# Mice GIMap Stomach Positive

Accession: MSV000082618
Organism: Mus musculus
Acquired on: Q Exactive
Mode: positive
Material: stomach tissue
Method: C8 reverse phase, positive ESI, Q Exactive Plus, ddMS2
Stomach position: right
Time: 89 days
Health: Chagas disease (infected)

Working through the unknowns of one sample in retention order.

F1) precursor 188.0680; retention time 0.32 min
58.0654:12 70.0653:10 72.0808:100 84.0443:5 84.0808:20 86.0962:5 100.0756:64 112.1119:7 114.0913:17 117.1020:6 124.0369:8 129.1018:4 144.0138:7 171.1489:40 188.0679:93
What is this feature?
Composition C9H11NNaO2+; not identified further. This ion alone may not settle the call.

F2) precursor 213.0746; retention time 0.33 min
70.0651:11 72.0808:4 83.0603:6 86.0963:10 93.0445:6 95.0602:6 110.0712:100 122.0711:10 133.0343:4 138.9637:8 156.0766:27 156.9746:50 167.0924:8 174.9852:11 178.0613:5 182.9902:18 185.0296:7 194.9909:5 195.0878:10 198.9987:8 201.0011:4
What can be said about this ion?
Tentatively Arginine, NC(N)=NCCCC(N)C(=O)O or a related isomer (C6H14N4O2, [M+K]+). Likely class: Carboxylic acids and derivatives.
Peak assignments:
70.0651: C4H8N+ loss of C2H6KN3O2
72.0808: C4H10N+ loss of C2H4KN3O2
83.0603: C4H7N2+ loss of C2H7KN2O2
86.0963: C5H12N+ loss of CH2KN3O2
93.0445: C5H5N2+ loss of CH9KN2O2
95.0602: C5H7N2+ loss of CH7KN2O2
110.0712: C5H8N3+ loss of CH6KNO2
122.0711: C6H8N3+ loss of H6KNO2
156.0766: C6H10N3O2+ loss of H4KN
Chance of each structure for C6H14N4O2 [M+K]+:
Arginine, NC(N)=NCCCC(N)C(=O)O: 0.32
other: 0.68

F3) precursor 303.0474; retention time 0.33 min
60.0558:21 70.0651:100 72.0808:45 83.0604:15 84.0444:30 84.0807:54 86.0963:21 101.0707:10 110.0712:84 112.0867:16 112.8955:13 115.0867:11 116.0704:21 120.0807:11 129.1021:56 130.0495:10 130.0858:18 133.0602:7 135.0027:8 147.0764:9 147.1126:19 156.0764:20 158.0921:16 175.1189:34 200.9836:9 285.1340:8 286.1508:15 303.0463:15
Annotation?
By mass alone: 156.0764 C6H10N3O2+, 147.1126 C6H15N2O2+, 147.0764 C5H11N2O3+, 130.0495 C5H8NO3+, 116.0704 C5H10NO2+, 115.0867 C5H11N2O+, 112.0867 C5H10N3+, 110.0712 C5H8N3+, 101.0707 C4H9N2O+, 86.0963 C5H12N+, 84.0807 C5H10N+, 84.0444 C4H6NO+, 83.0604 C4H7N2+, 72.0808 C4H10N+, 70.0651 C4H8N+.

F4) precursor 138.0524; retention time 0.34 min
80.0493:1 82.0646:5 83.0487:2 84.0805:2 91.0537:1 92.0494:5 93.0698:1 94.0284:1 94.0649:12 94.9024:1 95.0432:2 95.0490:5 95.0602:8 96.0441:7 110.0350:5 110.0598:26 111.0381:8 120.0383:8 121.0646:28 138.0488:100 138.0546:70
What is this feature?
Composition C5H9NNaO2+; not identified further. This ion alone may not settle the call.

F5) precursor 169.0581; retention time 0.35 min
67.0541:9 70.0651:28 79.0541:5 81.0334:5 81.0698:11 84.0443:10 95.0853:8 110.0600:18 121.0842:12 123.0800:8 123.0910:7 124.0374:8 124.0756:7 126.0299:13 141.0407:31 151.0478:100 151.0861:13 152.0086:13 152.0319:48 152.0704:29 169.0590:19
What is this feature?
Tentatively Glutamine, NC(=O)CCC(N)C(=O)O (C5H10N2O3, [M+Na]+). Likely class: Carboxylic acids and derivatives.
Peak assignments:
67.0541: C5H7+ loss of H3N2NaO3
70.0651: C4H8N+ loss of CH2NNaO3
81.0334: C5H5O+ loss of H5N2NaO2
84.0443: C4H6NO+ loss of CH4NNaO2
124.0374: C4H7NNaO2+ loss of CH3NO
151.0478: C5H8N2NaO2+ loss of H2O
152.0319: C5H7NNaO3+ loss of NH3
169.0590: C5H10N2NaO3+ precursor
Chance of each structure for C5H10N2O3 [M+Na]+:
Glutamine, NC(=O)CCC(N)C(=O)O: 0.52
Isoglutamine, NC(=O)C(N)CCC(=O)O: 0.05
other: 0.43

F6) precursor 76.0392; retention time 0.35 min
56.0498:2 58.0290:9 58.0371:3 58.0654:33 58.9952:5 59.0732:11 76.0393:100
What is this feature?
Ion C2H6NO2+, likely [M+H]+ of C2H5NO2; structure open.

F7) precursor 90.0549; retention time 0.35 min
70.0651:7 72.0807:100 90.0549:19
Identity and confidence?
Best ion formula, uncertain: C3H8NO2+. Some main peaks are unassigned, so the spectrum may be mixed.

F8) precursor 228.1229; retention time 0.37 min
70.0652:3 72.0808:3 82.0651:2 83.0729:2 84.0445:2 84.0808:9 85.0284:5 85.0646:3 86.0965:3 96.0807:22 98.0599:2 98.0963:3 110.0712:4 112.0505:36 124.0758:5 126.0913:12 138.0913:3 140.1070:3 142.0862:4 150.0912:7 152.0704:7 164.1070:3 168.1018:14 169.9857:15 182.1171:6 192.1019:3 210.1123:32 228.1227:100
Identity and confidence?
Composition C11H18NO4+; not identified further.
Peak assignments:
70.0652: C4H8N+ loss of C7H10O4
72.0808: C4H10N+ loss of C7H8O4
82.0651: C5H8N+ loss of C6H10O4
84.0445: C4H6NO+ loss of C7H12O3
84.0808: C5H10N+ loss of C6H8O4
85.0284: C4H5O2+ loss of C7H13NO2
85.0646: C5H9O+ loss of C6H9NO3
86.0965: C5H12N+ loss of C6H6O4
96.0807: C6H10N+ loss of C5H8O4
98.0599: C5H8NO+ loss of C6H10O3
98.0963: C6H12N+ loss of C5H6O4
124.0758: C7H10NO+ loss of C4H8O3
126.0913: C7H12NO+ loss of C4H6O3
138.0913: C8H12NO+ loss of C3H6O3
140.1070: C8H14NO+ loss of C3H4O3
142.0862: C7H12NO2+ loss of C4H6O2
150.0912: C9H12NO+ loss of C2H6O3
152.0704: C8H10NO2+ loss of C3H8O2
164.1070: C10H14NO+ loss of CH2O2 + H2O
168.1018: C9H14NO2+ loss of C2H4O2
182.1171: C10H16NO2+ loss of CH2O2
192.1019: C11H14NO2+ loss of 2 H2O
210.1123: C11H16NO3+ loss of H2O
228.1227: C11H18NO4+ precursor
